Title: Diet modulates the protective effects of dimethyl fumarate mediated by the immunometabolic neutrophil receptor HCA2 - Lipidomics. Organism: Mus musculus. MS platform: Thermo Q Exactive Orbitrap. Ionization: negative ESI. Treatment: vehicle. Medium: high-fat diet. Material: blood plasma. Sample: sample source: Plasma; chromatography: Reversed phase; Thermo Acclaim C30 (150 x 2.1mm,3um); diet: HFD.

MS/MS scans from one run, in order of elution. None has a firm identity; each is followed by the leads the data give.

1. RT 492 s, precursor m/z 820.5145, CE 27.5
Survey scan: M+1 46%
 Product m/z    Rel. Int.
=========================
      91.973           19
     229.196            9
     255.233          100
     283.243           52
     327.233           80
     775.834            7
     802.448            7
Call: Likely formula C45H76NO10P ([M-H]-, ion C45H75NO10P-). Class: Glycerophospholipids.
Peak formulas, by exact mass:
- m/z 283.243 C21H31-
- m/z 255.233 C16H31O2-
- m/z 229.196 C17H25-

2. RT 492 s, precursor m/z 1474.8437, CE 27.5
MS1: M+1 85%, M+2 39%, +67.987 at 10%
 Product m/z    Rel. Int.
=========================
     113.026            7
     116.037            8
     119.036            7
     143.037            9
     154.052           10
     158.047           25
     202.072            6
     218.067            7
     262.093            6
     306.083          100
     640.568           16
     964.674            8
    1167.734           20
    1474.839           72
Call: Fragments with one fitting formula: 154.052 C7H8NO3-, 113.026 C5H5O3-.

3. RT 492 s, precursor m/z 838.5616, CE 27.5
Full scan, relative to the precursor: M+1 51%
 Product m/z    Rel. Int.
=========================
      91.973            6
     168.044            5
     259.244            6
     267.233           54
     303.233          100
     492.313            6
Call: Likely formula C45H80NO8P ([M+HCOO]-, ion C46H81NO10P-). Class: Glycerophospholipids. This scan alone may not settle the call.
Peak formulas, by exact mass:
- m/z 492.313 C24H47NO7P-
- m/z 303.233 C20H31O2-
- m/z 267.233 C17H31O2-
- m/z 259.244 C19H31-
- m/z 168.044 C4H11NO4P-

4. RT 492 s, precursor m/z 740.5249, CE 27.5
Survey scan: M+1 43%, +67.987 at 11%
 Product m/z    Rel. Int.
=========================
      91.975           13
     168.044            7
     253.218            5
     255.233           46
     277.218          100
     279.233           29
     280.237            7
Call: Likely formula C41H76NO8P ([M-H]-, ion C41H75NO8P-). Class: Glycerophospholipids.
Chance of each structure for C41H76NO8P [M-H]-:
- CCC=CCC=CCC=CCCCCCCCC(=O)OCC(COP(=O)(O)OCCN(C)C)OC(=O)CCCCCCCCCCCCCCC, p=0.19
- CCC=CCC=CCC=CCCCCCCCC(=O)OC(COC(=O)CCCCCCCCCCCCCCC)COP(=O)(O)OCCN(C)C, p=0.18
- none of these, p=0.63
Peak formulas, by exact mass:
- m/z 279.233 C18H31O2-
- m/z 277.218 C18H29O2-
- m/z 255.233 C16H31O2-
- m/z 253.218 C16H29O2-
- m/z 168.044 C4H11NO4P-

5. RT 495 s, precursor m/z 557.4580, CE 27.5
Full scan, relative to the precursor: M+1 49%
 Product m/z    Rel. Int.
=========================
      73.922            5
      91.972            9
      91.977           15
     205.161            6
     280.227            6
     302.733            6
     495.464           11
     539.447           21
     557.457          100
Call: Composition C36H61O4-; not identified further. This scan alone may not settle the call.

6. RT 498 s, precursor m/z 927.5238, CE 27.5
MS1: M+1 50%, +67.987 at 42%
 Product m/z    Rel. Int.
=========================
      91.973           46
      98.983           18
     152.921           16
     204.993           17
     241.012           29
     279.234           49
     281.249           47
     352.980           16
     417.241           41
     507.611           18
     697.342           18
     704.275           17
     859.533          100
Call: Tentatively the lipid PI 38:6 (C47H79O13P, [M+HCOO]-).
Peak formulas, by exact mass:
- m/z 417.241 C21H38O6P-
- m/z 281.249 C18H33O2-
- m/z 279.234 C18H31O2-
- m/z 241.012 C6H10O8P-

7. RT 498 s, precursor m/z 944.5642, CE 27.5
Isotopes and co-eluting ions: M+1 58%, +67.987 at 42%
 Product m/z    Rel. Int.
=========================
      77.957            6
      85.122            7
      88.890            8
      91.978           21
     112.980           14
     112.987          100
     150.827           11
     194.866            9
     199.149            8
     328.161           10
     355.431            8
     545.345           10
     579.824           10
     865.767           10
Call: Best ion formula, uncertain: C50H84NNaO12P-. This ion alone may not settle the call.
Peak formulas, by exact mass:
- m/z 328.161 C12H26NO9-
- m/z 199.149 C15H19-

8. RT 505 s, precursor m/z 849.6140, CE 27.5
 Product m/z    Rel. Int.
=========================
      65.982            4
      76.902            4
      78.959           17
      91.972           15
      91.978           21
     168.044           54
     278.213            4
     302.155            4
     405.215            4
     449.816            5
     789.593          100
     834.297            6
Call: Likely the lipid SM 42:6;O2 (C47H85N2O6P, [M+HCOO]-).
Peak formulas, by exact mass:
- m/z 789.593 C46H82N2O6P- loss of C2H4O2
- m/z 405.215 C18H34N2O6P-
- m/z 278.213 C17H28NO2-
- m/z 168.044 C4H11NO4P-
- m/z 78.959 O3P-

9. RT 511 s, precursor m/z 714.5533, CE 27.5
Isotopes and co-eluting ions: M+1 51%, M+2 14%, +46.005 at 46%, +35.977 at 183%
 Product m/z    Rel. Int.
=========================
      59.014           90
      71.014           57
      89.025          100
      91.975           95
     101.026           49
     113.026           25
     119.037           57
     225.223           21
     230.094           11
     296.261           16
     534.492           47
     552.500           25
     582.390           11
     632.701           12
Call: Likely formula C40H77NO9 ([M-H]-, ion C40H76NO9-).
Peak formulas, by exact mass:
- m/z 552.500 C34H66NO4-
- m/z 534.492 C34H64NO3-
- m/z 296.261 C18H34NO2-
- m/z 225.223 C15H29O-
- m/z 119.037 C4H7O4-
- m/z 101.026 C4H5O3-
- m/z 89.025 C3H5O3-
- m/z 71.014 C3H3O2-
- m/z 59.014 C2H3O2-

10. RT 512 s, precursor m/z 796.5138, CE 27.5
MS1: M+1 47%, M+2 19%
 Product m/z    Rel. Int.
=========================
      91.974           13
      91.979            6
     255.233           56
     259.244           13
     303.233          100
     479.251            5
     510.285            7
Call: Likely formula C43H76NO10P ([M-H]-, ion C43H75NO10P-). Class: Glycerophospholipids.
Peak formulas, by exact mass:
- m/z 510.285 C23H45NO9P-
- m/z 303.233 C20H31O2-
- m/z 259.244 C19H31-
- m/z 255.233 C16H31O2-

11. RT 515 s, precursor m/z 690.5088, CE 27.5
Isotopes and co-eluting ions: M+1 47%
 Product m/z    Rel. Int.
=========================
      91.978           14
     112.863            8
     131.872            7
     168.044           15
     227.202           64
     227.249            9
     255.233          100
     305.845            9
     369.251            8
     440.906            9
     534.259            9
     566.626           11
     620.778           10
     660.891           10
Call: Likely formula C37H74NO8P ([M-H]-, ion C37H73NO8P-). Class: Glycerophospholipids.
Chance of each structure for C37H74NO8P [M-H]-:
- CCCCCCCCCCCCCCCC(=O)OCC(COP(=O)(O)OCCN(C)C)OC(=O)CCCCCCCCCCCCC, p=0.30
- CCCCCCCCCCCCCCCC(=O)OC(COC(=O)CCCCCCCCCCCCC)COP(=O)(O)OCCN(C)C, p=0.24
- CCCCCCCCCCCCCC(=O)OCC(COP(=O)(OCC)OCCN(C)C)OC(=O)CCCCCCCCCCCCC, p=0.04
- none of these, p=0.42
Peak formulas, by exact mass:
- m/z 255.233 C16H31O2-
- m/z 227.202 C14H27O2-
- m/z 168.044 C4H11NO4P-

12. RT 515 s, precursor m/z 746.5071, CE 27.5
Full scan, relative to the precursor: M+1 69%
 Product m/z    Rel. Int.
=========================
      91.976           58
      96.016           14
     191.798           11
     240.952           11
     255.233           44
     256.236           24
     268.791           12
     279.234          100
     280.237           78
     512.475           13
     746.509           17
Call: Best ion formula, uncertain: C40H74O10P-.

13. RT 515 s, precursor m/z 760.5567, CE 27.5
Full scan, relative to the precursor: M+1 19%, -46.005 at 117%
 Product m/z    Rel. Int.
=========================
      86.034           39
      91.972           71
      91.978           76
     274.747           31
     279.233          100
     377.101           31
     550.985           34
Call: Best ion formula, uncertain: C41H78NO11-. This ion alone may not settle the call. Some main peaks are unassigned, so the spectrum may be mixed.

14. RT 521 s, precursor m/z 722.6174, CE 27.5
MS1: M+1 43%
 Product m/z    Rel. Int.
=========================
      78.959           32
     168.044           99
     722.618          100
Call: Ranked ion formulas (unconfirmed): C39H85N3O6P-, score 0.27.

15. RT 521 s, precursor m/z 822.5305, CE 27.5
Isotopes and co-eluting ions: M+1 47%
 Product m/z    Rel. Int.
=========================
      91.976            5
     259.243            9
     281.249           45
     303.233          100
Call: Likely the lipid PS 39:5 (C45H78NO10P, [M-H]-).
Peak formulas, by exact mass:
- m/z 303.233 C20H31O2-
- m/z 281.249 C18H33O2-
- m/z 259.243 C19H31-

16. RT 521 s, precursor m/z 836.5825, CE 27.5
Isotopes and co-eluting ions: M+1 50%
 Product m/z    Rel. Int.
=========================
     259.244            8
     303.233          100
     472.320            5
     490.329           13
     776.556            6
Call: Tentatively the lipid PC O-38:6 (C46H82NO7P, [M+HCOO]-). This scan alone may not settle the call.
Peak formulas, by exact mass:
- m/z 776.556 C45H79NO7P- loss of C2H4O2
- m/z 490.329 C25H49NO6P-
- m/z 472.320 C25H47NO5P-
- m/z 303.233 C20H31O2-
- m/z 259.244 C19H31-

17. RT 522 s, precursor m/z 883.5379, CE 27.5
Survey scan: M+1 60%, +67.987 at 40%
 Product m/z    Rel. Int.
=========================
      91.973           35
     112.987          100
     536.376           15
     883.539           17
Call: Tentatively the lipid PI 38:5 (C47H81O13P, [M-H]-). This scan alone may not settle the call.
Peak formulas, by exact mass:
- m/z 883.539 C47H80O13P- precursor
- m/z 112.987 C4HO4-

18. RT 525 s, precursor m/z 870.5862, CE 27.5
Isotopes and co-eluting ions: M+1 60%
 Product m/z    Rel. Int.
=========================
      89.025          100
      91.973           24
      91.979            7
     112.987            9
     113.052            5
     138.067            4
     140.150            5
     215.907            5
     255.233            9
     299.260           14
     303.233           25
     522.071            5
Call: Best ion formula, uncertain: C47H85NO11P-. This ion alone may not settle the call.
Peak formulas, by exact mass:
- m/z 303.233 C20H31O2-
- m/z 299.260 C18H35O3-
- m/z 255.233 C16H31O2-
- m/z 112.987 C4HO4-
- m/z 89.025 C3H5O3-

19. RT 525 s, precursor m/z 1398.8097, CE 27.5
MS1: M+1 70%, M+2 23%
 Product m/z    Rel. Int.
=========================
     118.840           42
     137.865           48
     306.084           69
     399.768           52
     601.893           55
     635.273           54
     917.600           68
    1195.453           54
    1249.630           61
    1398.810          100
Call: Composition C67H120N3O27-; not identified further. This scan alone may not settle the call. Some main peaks are unassigned, so the spectrum may be mixed.

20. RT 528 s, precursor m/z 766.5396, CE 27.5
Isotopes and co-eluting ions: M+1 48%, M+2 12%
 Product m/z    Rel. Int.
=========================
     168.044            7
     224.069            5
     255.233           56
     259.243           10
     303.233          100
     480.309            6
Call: [M-H]- of C43H78NO8P; a weak lead is CCC=CCC=CCC=CCC=CCCCCCCC(=O)OCC(COP(=O)(O)OCCN(C)C)OC(=O)CCCCCCCCCCCCCCC or something close to it. Class: Glycerophospholipids.
Chance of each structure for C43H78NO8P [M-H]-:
- CCCCCC=CCC=CCC=CCC=CCCCC(=O)OC(COC(=O)CCCCCCCCCCCCCCC)COP(=O)(O)OCCN(C)C, p=0.17
- CCC=CCC=CCC=CCC=CCCCCCCC(=O)OCC(COP(=O)(O)OCCN(C)C)OC(=O)CCCCCCCCCCCCCCC, p=0.06
- none of these, p=0.77
Peak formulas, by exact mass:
- m/z 480.309 C23H47NO7P-
- m/z 303.233 C20H31O2-
- m/z 259.243 C19H31-
- m/z 255.233 C16H31O2-
- m/z 224.069 C7H15NO5P-
- m/z 168.044 C4H11NO4P-

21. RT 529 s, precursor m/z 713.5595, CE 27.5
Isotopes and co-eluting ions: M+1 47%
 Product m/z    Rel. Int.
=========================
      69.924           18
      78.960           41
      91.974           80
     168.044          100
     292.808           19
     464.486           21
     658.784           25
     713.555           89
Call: Ranked ion formulas (unconfirmed): C40H78N2O6P-, score 0.22.

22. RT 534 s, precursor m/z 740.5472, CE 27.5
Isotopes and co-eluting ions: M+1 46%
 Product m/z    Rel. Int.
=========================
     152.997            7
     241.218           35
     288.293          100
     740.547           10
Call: Ranked ion formulas (unconfirmed): C38H79NO10P-, score 0.78. Assuming C38H79NO10P-: assigned ions: 288.293 C17H38NO2-, 241.218 C15H29O2-, 152.997 C3H6O5P-.

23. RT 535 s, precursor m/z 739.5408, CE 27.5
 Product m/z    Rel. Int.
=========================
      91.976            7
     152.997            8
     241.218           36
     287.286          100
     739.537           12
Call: No confident match or formula.

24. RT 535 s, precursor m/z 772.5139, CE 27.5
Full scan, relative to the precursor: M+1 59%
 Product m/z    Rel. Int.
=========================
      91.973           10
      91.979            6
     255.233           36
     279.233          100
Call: Likely formula C41H76NO10P ([M-H]-, ion C41H75NO10P-).
Chance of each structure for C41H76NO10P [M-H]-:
- CCCCCC=CCC=CCCCCCCCC(=O)OC(COC(=O)CCCCCCCCCCCCCCC)COP(=O)(O)OCCNCC(=O)O, p=0.15
- none of these, p=0.85
Peak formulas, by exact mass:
- m/z 279.233 C18H31O2-
- m/z 255.233 C16H31O2-

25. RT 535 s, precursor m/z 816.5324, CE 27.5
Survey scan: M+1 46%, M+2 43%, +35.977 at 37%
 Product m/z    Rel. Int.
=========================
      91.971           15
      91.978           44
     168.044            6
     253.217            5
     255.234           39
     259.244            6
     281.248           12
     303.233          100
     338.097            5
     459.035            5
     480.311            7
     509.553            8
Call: Likely the lipid PC 36:4 (C44H80NO8P, [M+Cl]-). This scan alone may not settle the call.
Peak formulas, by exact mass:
- m/z 303.233 C20H31O2-
- m/z 281.248 C18H33O2-
- m/z 259.244 C19H31-
- m/z 255.234 C16H31O2-
- m/z 253.217 C16H29O2-

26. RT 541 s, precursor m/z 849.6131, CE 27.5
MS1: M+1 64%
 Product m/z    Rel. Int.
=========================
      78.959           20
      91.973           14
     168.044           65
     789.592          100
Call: Likely the lipid SM 42:6;O2 (C47H85N2O6P, [M+HCOO]-).
Peak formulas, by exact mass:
- m/z 789.592 C46H82N2O6P- loss of C2H4O2
- m/z 168.044 C4H11NO4P-
- m/z 78.959 O3P-

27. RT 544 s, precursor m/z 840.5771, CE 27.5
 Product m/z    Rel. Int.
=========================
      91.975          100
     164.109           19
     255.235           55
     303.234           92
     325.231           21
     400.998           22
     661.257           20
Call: Best ion formula, uncertain: C46H83NO10P-.
Peak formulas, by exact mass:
- m/z 303.234 C20H31O2-
- m/z 255.235 C16H31O2-
- m/z 164.109 C10H14NO-

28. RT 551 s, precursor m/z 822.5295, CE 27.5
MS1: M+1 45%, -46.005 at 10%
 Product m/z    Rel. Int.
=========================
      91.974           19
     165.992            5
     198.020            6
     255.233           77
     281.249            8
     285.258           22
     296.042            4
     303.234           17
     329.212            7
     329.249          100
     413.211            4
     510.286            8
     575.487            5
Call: Best ion formula, uncertain: C45H77NO10P-. Class: Glycerophospholipids.
Peak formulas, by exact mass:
- m/z 510.286 C23H45NO9P-
- m/z 329.249 C22H33O2-
- m/z 303.234 C20H31O2-
- m/z 285.258 C21H33-
- m/z 281.249 C18H33O2-
- m/z 255.233 C16H31O2-
- m/z 165.992 C3H5NO5P-

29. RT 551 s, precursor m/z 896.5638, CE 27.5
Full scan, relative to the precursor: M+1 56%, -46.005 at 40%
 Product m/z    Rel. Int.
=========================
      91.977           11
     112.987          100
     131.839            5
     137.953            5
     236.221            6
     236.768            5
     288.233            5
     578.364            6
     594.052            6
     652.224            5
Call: Best ion formula, uncertain: C48H83NO12P-. This ion alone may not settle the call.
Peak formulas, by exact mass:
- m/z 578.364 C32H53NO6P-
- m/z 288.233 C19H30NO-
- m/z 112.987 C4HO4-
